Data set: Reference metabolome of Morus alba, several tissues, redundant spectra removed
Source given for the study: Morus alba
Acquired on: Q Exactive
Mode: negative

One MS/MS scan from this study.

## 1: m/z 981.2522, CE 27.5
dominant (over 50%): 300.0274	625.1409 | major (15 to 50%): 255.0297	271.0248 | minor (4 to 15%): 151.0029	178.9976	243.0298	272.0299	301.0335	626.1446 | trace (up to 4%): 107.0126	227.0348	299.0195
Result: Likely formula C43H50O26 ([M-H]-, ion C43H49O26-). Confidence 0.74.
Peak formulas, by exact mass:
- 243.0298 C13H7O5-
- 300.0274 C15H8O7-•
- 625.1409 C27H29O17-
